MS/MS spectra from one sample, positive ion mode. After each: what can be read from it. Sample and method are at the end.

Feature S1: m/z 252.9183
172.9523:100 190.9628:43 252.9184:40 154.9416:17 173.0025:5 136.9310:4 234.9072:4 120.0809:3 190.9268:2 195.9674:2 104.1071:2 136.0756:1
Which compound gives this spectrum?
Likely inorganic or metal-containing ion. Elutes at 4.0 min.

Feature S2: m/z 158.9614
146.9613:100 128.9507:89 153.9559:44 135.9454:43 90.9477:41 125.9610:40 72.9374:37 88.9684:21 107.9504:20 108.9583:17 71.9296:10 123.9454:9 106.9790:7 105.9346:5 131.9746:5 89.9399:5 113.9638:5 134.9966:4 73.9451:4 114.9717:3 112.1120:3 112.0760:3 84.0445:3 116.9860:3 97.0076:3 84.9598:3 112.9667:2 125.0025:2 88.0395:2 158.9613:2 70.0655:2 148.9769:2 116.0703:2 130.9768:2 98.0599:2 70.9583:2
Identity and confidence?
Likely inorganic or metal-containing ion. Elutes at 3.8 min.

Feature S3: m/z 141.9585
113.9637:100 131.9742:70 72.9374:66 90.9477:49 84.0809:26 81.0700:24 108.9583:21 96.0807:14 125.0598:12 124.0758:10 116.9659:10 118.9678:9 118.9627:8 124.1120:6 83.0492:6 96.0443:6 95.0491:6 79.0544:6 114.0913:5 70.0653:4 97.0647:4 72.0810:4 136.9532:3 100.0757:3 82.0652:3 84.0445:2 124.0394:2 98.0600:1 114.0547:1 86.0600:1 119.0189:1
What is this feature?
Likely inorganic or metal-containing ion. Elutes at 3.8 min.

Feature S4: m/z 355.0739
177.0329:100[C5H9N2O3S+] 131.0451:57[C4H7N2O3+] 130.0499:41[C5H8NO3+] 235.0206:34[C7H11N2O3S2+] 355.0742:31[C10H19N4O6S2+ (precursor)] 85.0397:29[C3H5N2O+] 211.0206:18[C5H11N2O3S2+] 209.0048:16[C5H9N2O3S2+] 113.0345:14[C4H5N2O2+] 92.0164:14[C2H6NOS+] 179.0484:12[C5H11N2O3S+] 131.9936:11 162.0220:11[C5H8NO3S+] 76.0217:8[C2H6NS+] 107.9935:7 112.0394:7[C5H6NO2+] 116.0164:5[C4H6NOS+] 76.0395:5[C2H6NO2+] 74.0062:4[C2H4NS+] 145.0605:4[C5H9N2O3+] 84.0444:4 143.0452:4 99.0553:4 189.0149:3 144.0115:3 160.0064:3 298.0527:3 100.0217:2 202.0401:2 155.0450:2 129.0659:2 149.0379:1 105.9779:1
Identity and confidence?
Likely Cys-Gly disulfide, NC(CSSCC(N)C(=O)NCC(=O)O)C(=O)NCC(=O)O or a close isomer (C10H18N4O6S2, [M+H]+). Likely class: Carboxylic acids and derivatives. Elutes at 3.9 min.
Structure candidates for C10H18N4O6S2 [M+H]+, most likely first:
Cys-Gly disulfide, NC(CSSCC(N)C(=O)NCC(=O)O)C(=O)NCC(=O)O: 74%
something else: 26%

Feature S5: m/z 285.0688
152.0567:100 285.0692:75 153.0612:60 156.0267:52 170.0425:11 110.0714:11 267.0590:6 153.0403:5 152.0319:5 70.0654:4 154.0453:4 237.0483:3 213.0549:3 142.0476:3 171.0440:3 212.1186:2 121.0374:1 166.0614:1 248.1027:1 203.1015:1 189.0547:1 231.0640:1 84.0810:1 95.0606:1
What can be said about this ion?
Ion formula probably C9H14N2NaO7+. This scan alone may not settle the call. Elutes at 3.8 min.

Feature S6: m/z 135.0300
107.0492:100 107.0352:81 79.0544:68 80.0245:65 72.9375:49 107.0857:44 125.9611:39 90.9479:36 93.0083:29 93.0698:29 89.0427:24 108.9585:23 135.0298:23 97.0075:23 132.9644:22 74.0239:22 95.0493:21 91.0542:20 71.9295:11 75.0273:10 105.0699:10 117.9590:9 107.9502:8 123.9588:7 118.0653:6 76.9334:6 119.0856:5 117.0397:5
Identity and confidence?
Composition C5H3N4O+; not identified further. Another ion of the same compound would help confirm this. Some main peaks are unassigned, so the spectrum may be mixed. Elutes at 3.6 min.

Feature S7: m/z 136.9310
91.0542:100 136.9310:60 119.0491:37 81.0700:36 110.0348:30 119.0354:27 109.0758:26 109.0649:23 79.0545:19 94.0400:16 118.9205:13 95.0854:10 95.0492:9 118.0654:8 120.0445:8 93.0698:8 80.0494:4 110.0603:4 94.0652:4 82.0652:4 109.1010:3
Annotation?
Precursor loses H2O to 118.9205. No confident formula. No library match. Elutes at 4.0 min.

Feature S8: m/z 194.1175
135.0440:100[C8H7O2+ (loss of C3H9N)] 194.1178:92[C11H16NO2+ (precursor)] 107.0492:12[C7H7O+ (loss of C4H9NO)] 148.0757:3 166.0862:2 149.1154:2 98.0600:2 124.0506:2 152.0704:2 176.0703:2 184.9564:1
Identity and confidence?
Tentatively (4-carboxyphenyl)methyl-trimethylazanium, C[N+](C)(C)Cc1ccc(C(=O)O)cc1 or a related isomer (C11H16NO2, [M]+). Elutes at 3.9 min.
Structure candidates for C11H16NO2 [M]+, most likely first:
(4-carboxyphenyl)methyl-trimethylazanium, C[N+](C)(C)Cc1ccc(C(=O)O)cc1: 33%
(3-carboxyphenyl)methyl-trimethylazanium, C[N+](C)(C)Cc1cccc(C(=O)O)c1: 6%
something else: 61%

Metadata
Organism or sample type: Penicillium
Mass spectrometer: Q Exactive
Preparation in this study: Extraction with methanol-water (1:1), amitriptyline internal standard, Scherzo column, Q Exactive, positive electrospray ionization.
Time: 1 month
Material: fungal Mycelia
Extract: methanol-water (1:1)
Method: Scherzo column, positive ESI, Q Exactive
Dataset: Tomato Endophyte Positive Mode
